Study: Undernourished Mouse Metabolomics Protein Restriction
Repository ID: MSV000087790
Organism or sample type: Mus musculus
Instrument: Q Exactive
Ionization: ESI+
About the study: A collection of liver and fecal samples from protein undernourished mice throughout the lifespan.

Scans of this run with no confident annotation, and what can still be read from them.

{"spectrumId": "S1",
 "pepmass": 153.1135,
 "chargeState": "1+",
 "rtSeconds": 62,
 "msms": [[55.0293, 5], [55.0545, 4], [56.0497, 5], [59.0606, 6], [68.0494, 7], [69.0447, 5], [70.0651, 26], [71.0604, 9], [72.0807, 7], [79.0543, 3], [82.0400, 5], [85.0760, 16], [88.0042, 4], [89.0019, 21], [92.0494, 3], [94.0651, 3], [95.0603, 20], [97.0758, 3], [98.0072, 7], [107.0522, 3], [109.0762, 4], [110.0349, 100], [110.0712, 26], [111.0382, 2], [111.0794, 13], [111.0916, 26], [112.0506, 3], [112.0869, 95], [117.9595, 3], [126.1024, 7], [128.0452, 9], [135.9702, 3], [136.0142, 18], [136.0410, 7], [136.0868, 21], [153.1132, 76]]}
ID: Ion formula probably C7H13N4+.
Assigned peaks: 55.0293 C2H3N2+; 56.0497 C3H6N+; 59.0606 C2H7N2+; 68.0494 C4H6N+; 69.0447 C3H5N2+; 70.0651 C4H8N+; 71.0604 C3H7N2+; 72.0807 C4H10N+; 82.0400 C3H4N3+; 85.0760 C4H9N2+; 95.0603 C5H7N2+; 110.0712 C5H8N3+; 111.0916 C6H11N2+; 112.0869 C5H10N3+; 126.1024 C6H12N3+; 136.0868 C7H10N3+; 153.1132 precursor

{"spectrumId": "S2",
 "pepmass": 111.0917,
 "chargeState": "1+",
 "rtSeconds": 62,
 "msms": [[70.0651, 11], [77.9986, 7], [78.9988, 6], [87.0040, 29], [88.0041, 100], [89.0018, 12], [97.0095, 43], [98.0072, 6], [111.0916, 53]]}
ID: Composition C6H11N2+; not identified further. A better scan would help confirm this. Much of the strong signal is not assigned to this ion.

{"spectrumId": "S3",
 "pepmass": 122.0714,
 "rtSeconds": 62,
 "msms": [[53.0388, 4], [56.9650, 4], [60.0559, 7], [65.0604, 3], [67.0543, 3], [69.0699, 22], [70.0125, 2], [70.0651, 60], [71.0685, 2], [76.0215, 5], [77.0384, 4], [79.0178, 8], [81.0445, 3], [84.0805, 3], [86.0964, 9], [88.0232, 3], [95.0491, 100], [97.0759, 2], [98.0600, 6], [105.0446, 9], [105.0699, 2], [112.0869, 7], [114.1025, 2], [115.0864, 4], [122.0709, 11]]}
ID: Ion formula probably C6H8N3+.
